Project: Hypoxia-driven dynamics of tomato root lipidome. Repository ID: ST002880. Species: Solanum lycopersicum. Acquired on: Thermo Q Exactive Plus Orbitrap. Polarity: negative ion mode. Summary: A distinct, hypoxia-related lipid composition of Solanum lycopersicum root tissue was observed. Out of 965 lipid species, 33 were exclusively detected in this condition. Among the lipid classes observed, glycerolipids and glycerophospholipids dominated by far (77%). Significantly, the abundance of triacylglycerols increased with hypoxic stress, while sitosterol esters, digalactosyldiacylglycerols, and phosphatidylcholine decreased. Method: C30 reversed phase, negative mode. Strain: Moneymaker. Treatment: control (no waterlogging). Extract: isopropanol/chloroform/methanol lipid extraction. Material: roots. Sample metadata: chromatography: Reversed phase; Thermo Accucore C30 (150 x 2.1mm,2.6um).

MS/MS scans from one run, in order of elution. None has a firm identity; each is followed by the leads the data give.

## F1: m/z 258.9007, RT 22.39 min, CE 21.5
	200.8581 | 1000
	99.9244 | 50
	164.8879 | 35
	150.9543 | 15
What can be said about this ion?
Reads as inorganic or metal-containing ion. A better scan would help confirm this. (p = 0.78)

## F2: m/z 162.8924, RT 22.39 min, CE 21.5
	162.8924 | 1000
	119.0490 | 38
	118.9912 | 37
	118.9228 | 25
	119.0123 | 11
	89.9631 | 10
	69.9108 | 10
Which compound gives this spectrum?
Reads as inorganic or metal-containing ion. A better scan would help confirm this. (p = 0.78)

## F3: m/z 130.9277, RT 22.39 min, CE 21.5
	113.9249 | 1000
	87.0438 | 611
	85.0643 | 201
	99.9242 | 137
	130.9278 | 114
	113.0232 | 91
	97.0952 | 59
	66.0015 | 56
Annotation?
Reads as inorganic or metal-containing ion. (p = 0.80) The spectrum may be mixed.

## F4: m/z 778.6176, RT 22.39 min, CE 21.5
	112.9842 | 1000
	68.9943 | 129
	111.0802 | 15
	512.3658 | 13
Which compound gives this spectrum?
Best ion formula, uncertain: C44H85NNaO8-. This ion alone may not settle the call.

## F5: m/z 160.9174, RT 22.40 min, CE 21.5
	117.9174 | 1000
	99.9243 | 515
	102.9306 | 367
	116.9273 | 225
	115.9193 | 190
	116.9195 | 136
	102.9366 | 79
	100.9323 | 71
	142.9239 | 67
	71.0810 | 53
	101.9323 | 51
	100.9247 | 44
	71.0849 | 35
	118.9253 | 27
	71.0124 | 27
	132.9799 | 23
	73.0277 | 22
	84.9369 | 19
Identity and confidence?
Reads as inorganic or metal-containing ion. (p = 0.80) The spectrum may be mixed.

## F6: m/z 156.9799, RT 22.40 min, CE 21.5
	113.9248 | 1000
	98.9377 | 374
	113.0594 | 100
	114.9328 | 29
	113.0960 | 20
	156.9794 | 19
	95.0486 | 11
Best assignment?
Reads as inorganic or metal-containing ion. (p = 0.80)

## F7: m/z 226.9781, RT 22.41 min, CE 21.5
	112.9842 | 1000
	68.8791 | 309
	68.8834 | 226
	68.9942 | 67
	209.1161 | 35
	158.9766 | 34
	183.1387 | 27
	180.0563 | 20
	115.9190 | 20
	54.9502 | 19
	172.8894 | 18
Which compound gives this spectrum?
Reads as inorganic or metal-containing ion. (p = 0.80)

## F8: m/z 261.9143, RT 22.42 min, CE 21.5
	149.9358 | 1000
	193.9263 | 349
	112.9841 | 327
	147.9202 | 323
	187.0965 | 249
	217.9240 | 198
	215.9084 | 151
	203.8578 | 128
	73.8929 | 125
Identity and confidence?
Reads as inorganic or metal-containing ion. (p = 0.80)

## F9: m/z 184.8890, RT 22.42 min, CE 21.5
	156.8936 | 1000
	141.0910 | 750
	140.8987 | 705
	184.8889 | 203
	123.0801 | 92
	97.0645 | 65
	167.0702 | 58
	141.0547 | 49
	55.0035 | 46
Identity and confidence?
Mass differences fit CO to 156.8936, CO2 to 140.8987. Formula: undetermined. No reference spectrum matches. The spectrum may be mixed.

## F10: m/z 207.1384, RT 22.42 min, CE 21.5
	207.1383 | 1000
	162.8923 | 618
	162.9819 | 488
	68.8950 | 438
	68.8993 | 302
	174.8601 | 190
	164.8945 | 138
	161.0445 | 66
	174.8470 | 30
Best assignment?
Reads as inorganic or metal-containing ion. A better scan would help confirm this. (p = 0.78) The spectrum may be mixed.

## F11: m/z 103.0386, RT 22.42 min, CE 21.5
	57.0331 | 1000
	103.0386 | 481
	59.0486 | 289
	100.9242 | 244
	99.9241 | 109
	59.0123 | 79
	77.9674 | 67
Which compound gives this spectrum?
Mass differences fit CO2 to 59.0486, CH2O2 to 57.0331. Formula: undetermined. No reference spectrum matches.

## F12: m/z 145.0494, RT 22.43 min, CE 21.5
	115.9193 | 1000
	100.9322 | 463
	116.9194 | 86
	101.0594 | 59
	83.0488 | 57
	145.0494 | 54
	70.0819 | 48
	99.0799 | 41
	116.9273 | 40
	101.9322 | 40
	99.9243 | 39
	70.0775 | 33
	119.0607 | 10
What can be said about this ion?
Reads as inorganic or metal-containing ion. (p = 0.80) The spectrum may be mixed.

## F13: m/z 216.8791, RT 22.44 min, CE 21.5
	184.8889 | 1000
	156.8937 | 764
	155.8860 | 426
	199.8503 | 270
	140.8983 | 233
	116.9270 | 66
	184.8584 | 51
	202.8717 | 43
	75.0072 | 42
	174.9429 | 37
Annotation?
Reads as inorganic or metal-containing ion. (p = 0.80)

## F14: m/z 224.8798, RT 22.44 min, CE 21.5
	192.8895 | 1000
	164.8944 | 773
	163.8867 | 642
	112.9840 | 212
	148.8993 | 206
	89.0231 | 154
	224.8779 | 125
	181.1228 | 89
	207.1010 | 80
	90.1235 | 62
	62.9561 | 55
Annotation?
Reads as inorganic or metal-containing ion. (p = 0.80)

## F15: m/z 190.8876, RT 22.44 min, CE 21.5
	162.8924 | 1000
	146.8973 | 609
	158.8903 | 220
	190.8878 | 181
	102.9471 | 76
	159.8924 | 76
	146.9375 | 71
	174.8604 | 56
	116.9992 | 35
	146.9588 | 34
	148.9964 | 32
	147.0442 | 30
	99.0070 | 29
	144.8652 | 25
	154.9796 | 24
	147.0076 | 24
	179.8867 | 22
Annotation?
Reads as inorganic or metal-containing ion. (p = 0.80)

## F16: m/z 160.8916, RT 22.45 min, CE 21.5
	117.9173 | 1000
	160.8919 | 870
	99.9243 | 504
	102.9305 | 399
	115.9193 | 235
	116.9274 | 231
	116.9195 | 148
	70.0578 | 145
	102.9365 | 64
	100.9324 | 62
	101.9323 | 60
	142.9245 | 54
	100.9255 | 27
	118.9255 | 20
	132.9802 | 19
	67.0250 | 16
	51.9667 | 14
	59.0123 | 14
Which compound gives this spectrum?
Reads as inorganic or metal-containing ion. (p = 0.80) The spectrum may be mixed.

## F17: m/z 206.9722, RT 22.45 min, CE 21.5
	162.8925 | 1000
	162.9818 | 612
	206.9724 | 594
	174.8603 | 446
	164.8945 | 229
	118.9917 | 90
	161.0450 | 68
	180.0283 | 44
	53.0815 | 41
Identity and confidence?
Reads as inorganic or metal-containing ion. (p = 0.80) The spectrum may be mixed.

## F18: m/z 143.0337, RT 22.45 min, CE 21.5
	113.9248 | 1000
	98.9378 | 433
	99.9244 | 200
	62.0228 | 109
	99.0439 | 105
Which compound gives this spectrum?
Reads as inorganic or metal-containing ion. (p = 0.80) The spectrum may be mixed.

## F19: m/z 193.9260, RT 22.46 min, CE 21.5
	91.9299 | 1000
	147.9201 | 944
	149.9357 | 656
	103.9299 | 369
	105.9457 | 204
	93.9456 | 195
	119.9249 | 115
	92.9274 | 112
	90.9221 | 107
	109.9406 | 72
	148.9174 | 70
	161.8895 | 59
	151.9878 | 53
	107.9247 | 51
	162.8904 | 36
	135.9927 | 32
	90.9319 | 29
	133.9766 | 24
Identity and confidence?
Reads as inorganic or metal-containing ion. (p = 0.80)

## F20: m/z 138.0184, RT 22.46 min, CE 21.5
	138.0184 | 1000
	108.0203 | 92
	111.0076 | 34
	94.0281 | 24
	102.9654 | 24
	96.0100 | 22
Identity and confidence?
Reads as inorganic or metal-containing ion. A better scan would help confirm this. (p = 0.78)

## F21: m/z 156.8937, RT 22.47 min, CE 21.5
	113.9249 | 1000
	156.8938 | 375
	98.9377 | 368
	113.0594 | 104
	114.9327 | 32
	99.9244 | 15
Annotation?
Reads as inorganic or metal-containing ion. (p = 0.80) The spectrum may be mixed.

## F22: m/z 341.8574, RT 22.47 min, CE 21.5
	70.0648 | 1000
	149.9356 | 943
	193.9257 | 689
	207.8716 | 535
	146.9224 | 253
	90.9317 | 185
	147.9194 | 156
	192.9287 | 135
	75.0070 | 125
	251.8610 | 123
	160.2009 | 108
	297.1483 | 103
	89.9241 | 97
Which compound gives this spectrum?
Reads as inorganic or metal-containing ion. (p = 0.80)

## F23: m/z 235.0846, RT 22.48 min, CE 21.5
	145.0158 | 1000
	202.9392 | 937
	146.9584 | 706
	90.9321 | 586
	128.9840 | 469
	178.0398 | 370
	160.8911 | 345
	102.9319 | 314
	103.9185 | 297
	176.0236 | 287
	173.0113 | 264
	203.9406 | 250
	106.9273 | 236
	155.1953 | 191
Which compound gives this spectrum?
Reads as inorganic or metal-containing ion. A better scan would help confirm this. (p = 0.78)

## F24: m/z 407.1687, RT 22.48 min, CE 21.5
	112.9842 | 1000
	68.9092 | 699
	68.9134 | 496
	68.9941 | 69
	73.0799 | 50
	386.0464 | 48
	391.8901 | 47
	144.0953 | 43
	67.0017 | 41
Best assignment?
Ion formula C19H26F3O6-; adduct and structure open. This ion alone may not settle the call. Some main peaks are unassigned, so the spectrum may be mixed.

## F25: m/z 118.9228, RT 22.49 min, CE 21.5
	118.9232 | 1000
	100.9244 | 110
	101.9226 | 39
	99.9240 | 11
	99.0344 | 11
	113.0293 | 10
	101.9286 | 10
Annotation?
Reads as inorganic or metal-containing ion. (p = 0.80) The spectrum may be mixed.
